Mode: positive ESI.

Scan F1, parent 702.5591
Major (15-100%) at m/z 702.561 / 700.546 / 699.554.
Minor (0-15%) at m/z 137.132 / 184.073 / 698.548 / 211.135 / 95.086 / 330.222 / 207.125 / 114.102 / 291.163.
Small ions: 95.086 C7H11+. No formula scored well. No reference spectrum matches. Retention time: 16.9 min.

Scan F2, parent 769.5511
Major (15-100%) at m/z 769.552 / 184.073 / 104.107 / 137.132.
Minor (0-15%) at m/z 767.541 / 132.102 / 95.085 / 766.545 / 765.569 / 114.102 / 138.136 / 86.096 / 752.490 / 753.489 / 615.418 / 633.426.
Best ion formula, uncertain: C42H78N2O8P+. Another ion of the same compound would help confirm this. Estimated probability 0.70. Retention time: 16.9 min.
Annotated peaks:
m/z 86.096 C5H12N+
m/z 95.085 C7H11+
m/z 104.107 C5H14NO+
m/z 132.102 C6H14NO2+
m/z 184.073 C5H15NO4P+
m/z 633.426 C32H62N2O8P+
m/z 769.552 precursor

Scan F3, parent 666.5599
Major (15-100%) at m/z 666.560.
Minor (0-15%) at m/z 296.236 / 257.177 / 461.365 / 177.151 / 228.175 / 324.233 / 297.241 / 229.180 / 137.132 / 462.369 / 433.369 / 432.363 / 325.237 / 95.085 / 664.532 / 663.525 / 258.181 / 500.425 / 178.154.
Small ions: 95.085 C7H11+. No formula scored well. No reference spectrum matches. Retention time: 16.7 min.

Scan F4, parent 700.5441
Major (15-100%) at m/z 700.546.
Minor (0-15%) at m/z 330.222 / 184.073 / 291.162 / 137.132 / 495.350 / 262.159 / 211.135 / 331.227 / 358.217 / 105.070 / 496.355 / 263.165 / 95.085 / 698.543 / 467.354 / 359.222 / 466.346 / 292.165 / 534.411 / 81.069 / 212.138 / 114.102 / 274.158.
Small ions: 105.070 C8H9+. No formula scored well. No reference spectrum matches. Retention time: 16.6 min.

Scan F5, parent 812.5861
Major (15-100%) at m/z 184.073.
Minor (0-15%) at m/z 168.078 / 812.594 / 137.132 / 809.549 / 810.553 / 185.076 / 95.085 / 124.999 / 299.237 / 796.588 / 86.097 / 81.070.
Best ion formula, uncertain: C45H83NO9P+. Retention time: 16.8 min.
Annotated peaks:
m/z 95.085 C7H11+
m/z 168.078 C5H15NO3P+
m/z 184.073 C5H15NO4P+

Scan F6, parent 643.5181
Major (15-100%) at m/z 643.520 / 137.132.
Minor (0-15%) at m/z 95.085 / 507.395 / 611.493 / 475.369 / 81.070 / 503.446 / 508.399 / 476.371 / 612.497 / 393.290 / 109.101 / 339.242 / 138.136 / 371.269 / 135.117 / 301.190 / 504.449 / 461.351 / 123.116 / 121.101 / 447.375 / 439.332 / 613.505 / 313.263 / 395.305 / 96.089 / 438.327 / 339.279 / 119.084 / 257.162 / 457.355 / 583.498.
C43H67N2O2+; most likely C43H66N2O2 as [M+H]+. No structure assigned. Likely class: Prenol lipids. Estimated probability 0.85. Retention time: 16.7 min.
Annotated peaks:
m/z 81.070 C6H9+
m/z 95.085 C7H11+
m/z 109.101 C8H13+
m/z 119.084 C9H11+
m/z 121.101 C9H13+
m/z 123.116 C9H15+
m/z 135.117 C10H15+
m/z 301.190 C18H25N2O2+
m/z 313.263 C21H33N2+
m/z 339.242 C22H31N2O+
m/z 339.279 C23H35N2+
m/z 371.269 C23H35N2O2+
m/z 393.290 C26H37N2O+
m/z 395.305 C26H39N2O+
m/z 439.332 C28H43N2O2+
m/z 447.375 C31H47N2+
m/z 457.355 C32H45N2+
m/z 461.351 C31H45N2O+
m/z 475.369 C32H47N2O+
m/z 507.395 C33H51N2O2+
m/z 583.498 C41H63N2+ (loss of C2H4O2)
m/z 611.493 C42H63N2O+ (loss of CH4O)
m/z 613.505 C42H65N2O+ (loss of CH2O)
m/z 643.520 precursor

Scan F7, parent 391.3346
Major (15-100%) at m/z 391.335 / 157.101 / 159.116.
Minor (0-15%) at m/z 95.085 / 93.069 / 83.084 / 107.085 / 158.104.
Tentative formulas, best first: C29H43+ (90% of fragment height); C24H43N2O2+ (100% of fragment height). Assuming C29H43+: main product ions: 159.116 C12H15+, 157.101 C12H13+, 107.085 C8H11+, 95.085 C7H11+, 93.069 C7H9+, 83.084 C6H11+. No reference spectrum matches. Retention time: 16.5 min.

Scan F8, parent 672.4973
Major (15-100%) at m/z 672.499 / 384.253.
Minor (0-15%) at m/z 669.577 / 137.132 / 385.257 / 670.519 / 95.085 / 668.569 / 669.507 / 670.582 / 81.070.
Small ions: 95.085 C7H11+, 81.070 C6H9+. No formula scored well. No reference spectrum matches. Retention time: 16.7 min.

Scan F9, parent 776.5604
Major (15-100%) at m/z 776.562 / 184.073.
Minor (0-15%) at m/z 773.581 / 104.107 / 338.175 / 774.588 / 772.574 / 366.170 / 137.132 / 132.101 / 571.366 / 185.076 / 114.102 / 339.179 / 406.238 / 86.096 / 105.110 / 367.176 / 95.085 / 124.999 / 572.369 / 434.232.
Best ion formula, uncertain: C45H79NO7P+. Likely class: Glycerophospholipids. A better scan would help confirm this. Estimated probability 0.84. Retention time: 17.0 min.
Annotated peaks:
m/z 86.096 C5H12N+
m/z 95.085 C7H11+
m/z 104.107 C5H14NO+
m/z 124.999 C2H6O4P+
m/z 132.101 C6H14NO2+
m/z 184.073 C5H15NO4P+
m/z 776.562 precursor

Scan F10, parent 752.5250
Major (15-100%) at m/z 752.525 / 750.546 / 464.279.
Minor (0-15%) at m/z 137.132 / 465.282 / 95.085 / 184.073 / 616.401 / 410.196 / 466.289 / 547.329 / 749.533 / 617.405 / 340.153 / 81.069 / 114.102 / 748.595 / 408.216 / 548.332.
Best ion formula, uncertain: C42H75NO8P+. A better scan would help confirm this. Estimated probability 0.73. Retention time: 16.9 min.
Annotated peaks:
m/z 81.069 C6H9+
m/z 95.085 C7H11+
m/z 184.073 C5H15NO4P+
m/z 464.279 C22H43NO7P+
m/z 466.289 C22H45NO7P+
m/z 548.332 C27H51NO8P+
m/z 616.401 C32H59NO8P+
m/z 752.525 precursor

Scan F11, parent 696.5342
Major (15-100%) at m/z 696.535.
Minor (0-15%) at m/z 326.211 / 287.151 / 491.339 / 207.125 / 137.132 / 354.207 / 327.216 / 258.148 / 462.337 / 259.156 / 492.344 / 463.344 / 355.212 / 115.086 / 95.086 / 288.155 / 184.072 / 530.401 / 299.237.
Small ions: 115.086 C5H11N2O+, 95.086 C7H11+. No formula scored well. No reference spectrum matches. Retention time: 16.9 min.

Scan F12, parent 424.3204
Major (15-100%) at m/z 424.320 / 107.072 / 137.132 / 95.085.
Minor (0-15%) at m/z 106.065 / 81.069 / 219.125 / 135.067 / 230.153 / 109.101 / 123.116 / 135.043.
Best ion formula, uncertain: C28H42NO2+. Estimated probability 0.58. Retention time: 16.8 min.
Annotated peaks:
m/z 81.069 C6H9+
m/z 95.085 C7H11+
m/z 106.065 C7H8N+
m/z 109.101 C8H13+
m/z 123.116 C9H15+
m/z 135.043 C8H7O2+
m/z 230.153 C15H20NO+
m/z 424.320 precursor

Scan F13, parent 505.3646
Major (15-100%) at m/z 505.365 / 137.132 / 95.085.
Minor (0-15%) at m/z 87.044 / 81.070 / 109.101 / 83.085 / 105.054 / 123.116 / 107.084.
Tentative formulas, best first: C27H54O6P+ (100% of fragment height); C34H49O3+ (100% of fragment height); C29H49N2O5+ (100% of fragment height). Top candidate: [M+H]+ of C27H53O6P. Assuming C27H54O6P+: fragments: 123.116 C9H15+, 109.101 C8H13+, 107.084 C8H11+, 105.054 C4H9O3+, 95.085 C7H11+, 87.044 C4H7O2+, 83.085 C6H11+, 81.070 C6H9+. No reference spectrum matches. Retention time: 16.5 min.

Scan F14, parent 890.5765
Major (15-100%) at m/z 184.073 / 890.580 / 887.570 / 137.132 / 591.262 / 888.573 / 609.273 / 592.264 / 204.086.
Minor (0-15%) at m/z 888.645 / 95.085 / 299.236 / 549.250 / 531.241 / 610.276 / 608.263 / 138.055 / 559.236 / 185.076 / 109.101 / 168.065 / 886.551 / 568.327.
Small ions: 95.085 C7H11+. No formula scored well. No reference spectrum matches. Retention time: 16.9 min.

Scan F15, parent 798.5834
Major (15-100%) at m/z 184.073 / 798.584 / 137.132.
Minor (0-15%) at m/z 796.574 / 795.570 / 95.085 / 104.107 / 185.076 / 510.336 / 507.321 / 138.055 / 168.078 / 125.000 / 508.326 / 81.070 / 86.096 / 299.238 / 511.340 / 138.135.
Small ions: 104.107 C5H14NO+, 95.085 C7H11+. No formula scored well. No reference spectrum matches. Retention time: 17.0 min.

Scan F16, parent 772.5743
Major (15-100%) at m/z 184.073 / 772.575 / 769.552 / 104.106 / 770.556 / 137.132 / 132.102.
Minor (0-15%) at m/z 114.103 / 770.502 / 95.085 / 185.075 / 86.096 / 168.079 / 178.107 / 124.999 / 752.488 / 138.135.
Small ions: 104.106 C5H14NO+, 95.085 C7H11+. Commonly read as 104.106 (choline), though other structures fit. No formula scored well. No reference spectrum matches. Retention time: 16.9 min.

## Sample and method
Source: Dictyonella (sponge)
Method: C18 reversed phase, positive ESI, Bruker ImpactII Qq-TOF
Material: frozen sponge tissue
Extract: dichloromethane-methanol (1:1)
Setting: Solomon Islands
Study: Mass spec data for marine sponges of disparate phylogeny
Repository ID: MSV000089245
